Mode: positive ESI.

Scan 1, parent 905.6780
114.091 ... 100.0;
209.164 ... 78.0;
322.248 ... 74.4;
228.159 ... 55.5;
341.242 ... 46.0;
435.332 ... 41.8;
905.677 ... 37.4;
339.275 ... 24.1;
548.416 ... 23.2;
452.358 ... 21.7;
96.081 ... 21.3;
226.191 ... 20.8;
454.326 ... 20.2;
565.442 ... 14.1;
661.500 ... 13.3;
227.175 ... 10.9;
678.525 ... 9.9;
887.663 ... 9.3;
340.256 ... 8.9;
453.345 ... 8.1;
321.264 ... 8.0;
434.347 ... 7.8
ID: Fragments with one fitting formula: 114.091 C6H12NO+, 96.081 C6H10N+. Retention time: 2.5 min.

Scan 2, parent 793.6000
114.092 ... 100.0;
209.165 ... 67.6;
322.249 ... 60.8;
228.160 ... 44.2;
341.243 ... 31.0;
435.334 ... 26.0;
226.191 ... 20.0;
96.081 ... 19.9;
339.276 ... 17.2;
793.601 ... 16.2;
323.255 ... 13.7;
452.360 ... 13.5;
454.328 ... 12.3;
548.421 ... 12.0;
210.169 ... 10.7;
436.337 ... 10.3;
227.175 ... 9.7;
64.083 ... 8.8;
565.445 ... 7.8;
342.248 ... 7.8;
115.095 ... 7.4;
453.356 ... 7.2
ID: Fragments with one fitting formula: 114.092 C6H12NO+, 96.081 C6H10N+. Retention time: 2.4 min.

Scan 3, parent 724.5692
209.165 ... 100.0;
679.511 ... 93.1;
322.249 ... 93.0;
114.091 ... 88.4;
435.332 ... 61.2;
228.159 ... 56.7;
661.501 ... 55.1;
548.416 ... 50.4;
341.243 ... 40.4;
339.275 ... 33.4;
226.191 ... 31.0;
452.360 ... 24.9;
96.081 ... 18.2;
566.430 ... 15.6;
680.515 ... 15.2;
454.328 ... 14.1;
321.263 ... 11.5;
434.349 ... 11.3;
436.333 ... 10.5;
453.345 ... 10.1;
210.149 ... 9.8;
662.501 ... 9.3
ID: Fragments with one fitting formula: 114.091 C6H12NO+, 96.081 C6H10N+. Retention time: 2.3 min.

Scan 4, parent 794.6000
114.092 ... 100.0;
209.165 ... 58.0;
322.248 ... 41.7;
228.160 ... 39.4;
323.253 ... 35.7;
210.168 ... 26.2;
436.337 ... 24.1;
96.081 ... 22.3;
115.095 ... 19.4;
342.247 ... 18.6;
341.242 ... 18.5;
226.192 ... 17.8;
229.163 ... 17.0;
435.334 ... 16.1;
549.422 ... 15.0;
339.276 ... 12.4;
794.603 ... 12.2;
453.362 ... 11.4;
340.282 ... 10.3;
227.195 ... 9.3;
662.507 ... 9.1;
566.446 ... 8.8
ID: Fragments with one fitting formula: 114.092 C6H12NO+, 96.081 C6H10N+. Retention time: 2.4 min.

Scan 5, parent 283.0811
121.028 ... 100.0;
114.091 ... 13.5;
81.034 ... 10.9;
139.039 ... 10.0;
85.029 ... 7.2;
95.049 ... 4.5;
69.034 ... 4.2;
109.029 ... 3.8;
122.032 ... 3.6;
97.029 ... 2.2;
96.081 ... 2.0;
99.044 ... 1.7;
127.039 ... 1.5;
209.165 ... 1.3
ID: Fragments with one fitting formula: 139.039 C7H7O3+, 85.029 C4H5O2+, 81.034 C5H5O+. Retention time: 2.2 min.

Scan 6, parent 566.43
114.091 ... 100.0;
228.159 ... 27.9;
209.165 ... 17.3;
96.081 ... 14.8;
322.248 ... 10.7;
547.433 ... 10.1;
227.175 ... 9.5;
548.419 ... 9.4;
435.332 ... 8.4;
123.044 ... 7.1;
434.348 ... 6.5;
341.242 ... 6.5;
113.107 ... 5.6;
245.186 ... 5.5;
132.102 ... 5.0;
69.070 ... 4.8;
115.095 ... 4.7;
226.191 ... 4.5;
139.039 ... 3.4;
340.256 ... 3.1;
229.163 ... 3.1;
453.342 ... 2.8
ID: Fragments with one fitting formula: 123.044 C7H7O2+, 114.091 C6H12NO+, 113.107 C6H13N2+, 96.081 C6H10N+. Retention time: 2.6 min.

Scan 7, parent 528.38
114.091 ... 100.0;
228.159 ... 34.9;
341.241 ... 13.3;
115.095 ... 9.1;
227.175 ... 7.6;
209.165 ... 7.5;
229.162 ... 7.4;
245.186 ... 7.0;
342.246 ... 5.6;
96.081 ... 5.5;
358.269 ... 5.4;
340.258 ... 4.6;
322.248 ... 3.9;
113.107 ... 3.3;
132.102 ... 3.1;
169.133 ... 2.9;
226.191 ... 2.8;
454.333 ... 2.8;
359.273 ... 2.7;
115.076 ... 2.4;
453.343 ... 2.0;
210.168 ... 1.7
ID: Fragments with one fitting formula: 114.091 C6H12NO+, 96.081 C6H10N+. Retention time: 2.3 min.

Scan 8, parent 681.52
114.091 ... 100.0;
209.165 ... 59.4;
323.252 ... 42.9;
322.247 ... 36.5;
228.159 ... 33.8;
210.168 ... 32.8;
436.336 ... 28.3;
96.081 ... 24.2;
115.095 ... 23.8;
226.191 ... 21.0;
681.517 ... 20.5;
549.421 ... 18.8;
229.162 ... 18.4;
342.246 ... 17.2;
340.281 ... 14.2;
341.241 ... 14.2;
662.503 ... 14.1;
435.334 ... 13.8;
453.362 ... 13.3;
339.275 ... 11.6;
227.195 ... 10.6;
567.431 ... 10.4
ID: Fragments with one fitting formula: 114.091 C6H12NO+, 96.081 C6H10N+. Retention time: 2.3 min.

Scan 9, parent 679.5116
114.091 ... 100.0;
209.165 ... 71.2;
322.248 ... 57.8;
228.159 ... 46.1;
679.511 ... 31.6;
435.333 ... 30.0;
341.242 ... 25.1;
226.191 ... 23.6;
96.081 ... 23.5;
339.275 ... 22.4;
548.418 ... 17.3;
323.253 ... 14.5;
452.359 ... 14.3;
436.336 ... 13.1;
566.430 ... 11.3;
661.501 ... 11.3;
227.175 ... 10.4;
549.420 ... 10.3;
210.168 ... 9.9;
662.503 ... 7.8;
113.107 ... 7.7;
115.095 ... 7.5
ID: Fragments with one fitting formula: 114.091 C6H12NO+, 113.107 C6H13N2+, 96.081 C6H10N+. Retention time: 2.3 min.

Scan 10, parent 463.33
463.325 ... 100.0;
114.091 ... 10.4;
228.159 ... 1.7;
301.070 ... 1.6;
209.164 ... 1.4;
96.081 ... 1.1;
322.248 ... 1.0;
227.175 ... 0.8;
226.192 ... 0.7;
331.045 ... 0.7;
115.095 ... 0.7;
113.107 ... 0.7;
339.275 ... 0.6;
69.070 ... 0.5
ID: Fragments with one fitting formula: 114.091 C6H12NO+, 113.107 C6H13N2+, 96.081 C6H10N+, 69.070 C5H9+. Retention time: 2.4 min.

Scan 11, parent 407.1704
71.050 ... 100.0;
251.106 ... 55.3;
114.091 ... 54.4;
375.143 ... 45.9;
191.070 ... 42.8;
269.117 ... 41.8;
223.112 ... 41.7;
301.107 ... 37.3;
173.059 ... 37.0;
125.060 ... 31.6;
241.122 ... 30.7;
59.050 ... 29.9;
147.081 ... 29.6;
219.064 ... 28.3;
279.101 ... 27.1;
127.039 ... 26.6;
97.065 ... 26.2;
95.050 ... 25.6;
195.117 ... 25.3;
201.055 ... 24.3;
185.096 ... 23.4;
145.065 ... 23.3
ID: Fragments with one fitting formula: 127.039 C6H7O3+, 125.060 C7H9O2+, 114.091 C6H12NO+, 97.065 C6H9O+, 95.050 C6H7O+, 71.050 C4H7O+, 59.050 C3H7O+. Retention time: 2.6 min.

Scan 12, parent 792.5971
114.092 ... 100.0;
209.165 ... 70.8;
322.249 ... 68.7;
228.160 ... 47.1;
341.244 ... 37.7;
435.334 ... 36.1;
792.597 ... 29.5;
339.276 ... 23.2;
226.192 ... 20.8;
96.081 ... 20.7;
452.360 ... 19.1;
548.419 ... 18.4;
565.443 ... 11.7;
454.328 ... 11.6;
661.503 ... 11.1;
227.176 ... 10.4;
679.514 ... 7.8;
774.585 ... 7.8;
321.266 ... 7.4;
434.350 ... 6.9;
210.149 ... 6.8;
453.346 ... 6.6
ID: Fragments with one fitting formula: 114.092 C6H12NO+, 96.081 C6H10N+. Retention time: 2.4 min.

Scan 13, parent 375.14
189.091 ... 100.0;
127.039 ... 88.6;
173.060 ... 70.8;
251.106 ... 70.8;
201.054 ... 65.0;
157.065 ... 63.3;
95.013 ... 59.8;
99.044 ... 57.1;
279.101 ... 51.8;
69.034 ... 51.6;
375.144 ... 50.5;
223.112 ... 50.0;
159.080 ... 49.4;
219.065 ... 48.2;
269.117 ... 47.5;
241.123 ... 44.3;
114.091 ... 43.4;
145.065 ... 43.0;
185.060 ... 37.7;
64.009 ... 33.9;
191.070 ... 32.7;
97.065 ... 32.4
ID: Fragments with one fitting formula: 127.039 C6H7O3+, 114.091 C6H12NO+, 99.044 C5H7O2+, 97.065 C6H9O+, 95.013 C5H3O2+, 69.034 C4H5O+. Retention time: 2.6 min.

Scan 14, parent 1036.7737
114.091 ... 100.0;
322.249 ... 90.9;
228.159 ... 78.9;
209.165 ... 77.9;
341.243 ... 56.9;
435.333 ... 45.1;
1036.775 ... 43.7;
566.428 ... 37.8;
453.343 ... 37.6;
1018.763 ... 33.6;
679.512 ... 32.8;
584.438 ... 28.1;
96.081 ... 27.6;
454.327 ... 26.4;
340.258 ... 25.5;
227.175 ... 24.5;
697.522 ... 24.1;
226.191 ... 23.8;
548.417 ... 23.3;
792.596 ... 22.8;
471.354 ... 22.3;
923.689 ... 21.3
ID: Fragments with one fitting formula: 114.091 C6H12NO+, 96.081 C6H10N+. Retention time: 2.3 min.

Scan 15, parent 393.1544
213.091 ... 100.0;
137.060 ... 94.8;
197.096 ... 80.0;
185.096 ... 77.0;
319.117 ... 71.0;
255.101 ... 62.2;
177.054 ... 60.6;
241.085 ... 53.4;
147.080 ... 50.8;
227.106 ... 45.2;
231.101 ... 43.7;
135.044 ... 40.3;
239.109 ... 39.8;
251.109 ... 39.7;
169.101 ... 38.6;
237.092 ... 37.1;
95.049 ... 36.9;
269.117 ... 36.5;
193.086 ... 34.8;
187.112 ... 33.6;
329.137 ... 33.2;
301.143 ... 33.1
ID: Fragments with one fitting formula: 169.101 C13H13+, 95.049 C6H7O+. Retention time: 2.6 min.

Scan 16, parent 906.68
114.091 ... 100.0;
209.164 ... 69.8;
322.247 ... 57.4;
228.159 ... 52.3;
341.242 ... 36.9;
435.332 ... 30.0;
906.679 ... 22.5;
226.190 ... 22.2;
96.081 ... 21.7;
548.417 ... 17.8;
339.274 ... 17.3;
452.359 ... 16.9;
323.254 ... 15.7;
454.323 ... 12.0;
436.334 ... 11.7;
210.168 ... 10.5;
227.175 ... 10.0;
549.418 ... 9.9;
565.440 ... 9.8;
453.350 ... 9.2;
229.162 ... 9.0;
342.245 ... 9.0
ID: Fragments with one fitting formula: 114.091 C6H12NO+, 96.081 C6H10N+. Retention time: 2.5 min.

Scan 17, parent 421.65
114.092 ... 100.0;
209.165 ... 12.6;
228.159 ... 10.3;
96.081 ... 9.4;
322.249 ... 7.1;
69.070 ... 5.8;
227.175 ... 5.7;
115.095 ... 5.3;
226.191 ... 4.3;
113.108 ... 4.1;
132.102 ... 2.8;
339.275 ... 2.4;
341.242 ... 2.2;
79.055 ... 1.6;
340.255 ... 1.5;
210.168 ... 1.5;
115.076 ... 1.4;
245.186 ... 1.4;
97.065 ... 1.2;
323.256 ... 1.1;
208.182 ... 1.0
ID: Fragments with one fitting formula: 114.092 C6H12NO+, 96.081 C6H10N+, 69.070 C5H9+. Retention time: 2.4 min.

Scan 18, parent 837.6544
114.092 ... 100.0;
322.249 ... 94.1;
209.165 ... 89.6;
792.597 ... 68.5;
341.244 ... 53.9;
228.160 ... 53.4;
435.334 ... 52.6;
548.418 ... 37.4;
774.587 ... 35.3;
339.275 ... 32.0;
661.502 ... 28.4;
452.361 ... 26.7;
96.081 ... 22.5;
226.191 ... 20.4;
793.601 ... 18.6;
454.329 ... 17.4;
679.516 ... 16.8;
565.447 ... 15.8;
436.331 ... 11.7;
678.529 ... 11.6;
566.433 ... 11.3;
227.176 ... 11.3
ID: Fragments with one fitting formula: 114.092 C6H12NO+, 96.081 C6H10N+. Retention time: 2.4 min.

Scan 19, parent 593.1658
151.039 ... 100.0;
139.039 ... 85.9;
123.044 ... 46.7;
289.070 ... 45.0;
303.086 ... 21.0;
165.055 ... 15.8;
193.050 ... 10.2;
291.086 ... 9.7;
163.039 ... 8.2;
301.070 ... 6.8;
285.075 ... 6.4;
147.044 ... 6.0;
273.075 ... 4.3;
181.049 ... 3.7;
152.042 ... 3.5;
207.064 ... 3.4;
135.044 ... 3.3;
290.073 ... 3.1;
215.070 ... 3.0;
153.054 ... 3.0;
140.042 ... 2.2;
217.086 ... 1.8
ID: Fragments with one fitting formula: 139.039 C7H7O3+, 123.044 C7H7O2+. Retention time: 2.3 min.

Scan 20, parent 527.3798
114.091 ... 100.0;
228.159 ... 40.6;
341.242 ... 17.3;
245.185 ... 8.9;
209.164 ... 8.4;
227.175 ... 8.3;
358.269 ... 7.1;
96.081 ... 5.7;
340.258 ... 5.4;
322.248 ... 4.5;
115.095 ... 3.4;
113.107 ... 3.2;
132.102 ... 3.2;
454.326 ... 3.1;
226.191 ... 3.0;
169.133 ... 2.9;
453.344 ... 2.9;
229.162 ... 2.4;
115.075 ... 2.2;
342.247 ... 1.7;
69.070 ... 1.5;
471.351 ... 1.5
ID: Fragments with one fitting formula: 114.091 C6H12NO+, 96.081 C6H10N+. Retention time: 2.3 min.

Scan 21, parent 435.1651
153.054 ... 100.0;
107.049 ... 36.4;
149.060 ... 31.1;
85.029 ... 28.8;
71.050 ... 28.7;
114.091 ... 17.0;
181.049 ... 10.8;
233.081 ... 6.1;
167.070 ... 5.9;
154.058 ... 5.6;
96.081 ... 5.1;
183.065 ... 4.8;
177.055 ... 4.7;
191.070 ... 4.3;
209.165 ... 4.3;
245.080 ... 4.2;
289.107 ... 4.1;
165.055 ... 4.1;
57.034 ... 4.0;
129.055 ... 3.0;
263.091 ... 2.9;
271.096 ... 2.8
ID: Fragments with one fitting formula: 114.091 C6H12NO+, 107.049 C7H7O+, 96.081 C6H10N+, 85.029 C4H5O2+, 71.050 C4H7O+. Retention time: 2.5 min.

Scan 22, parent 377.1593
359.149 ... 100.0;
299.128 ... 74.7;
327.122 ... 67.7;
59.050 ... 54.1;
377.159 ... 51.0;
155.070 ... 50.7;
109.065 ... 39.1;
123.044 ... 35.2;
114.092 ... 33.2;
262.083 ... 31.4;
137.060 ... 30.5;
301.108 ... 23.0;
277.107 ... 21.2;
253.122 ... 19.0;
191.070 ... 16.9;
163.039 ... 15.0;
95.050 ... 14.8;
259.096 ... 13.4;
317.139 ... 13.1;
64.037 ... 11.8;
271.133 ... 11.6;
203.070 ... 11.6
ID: Fragments with one fitting formula: 155.070 C8H11O3+, 123.044 C7H7O2+, 114.092 C6H12NO+, 109.065 C7H9O+, 95.050 C6H7O+, 59.050 C3H7O+. Retention time: 2.3 min.

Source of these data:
Organism or sample type: Euphorbiaceae
Instrument: Q-Exactive Plus
Preparation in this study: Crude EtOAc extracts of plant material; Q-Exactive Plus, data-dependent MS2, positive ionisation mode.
Sample metadata: setting: New Caledonia; extract: ethyl acetate; method: Q-Exactive Plus, ddMS2, positive mode; material: plant crude extract
Project: New Caledonian Euphorbiaceae part1
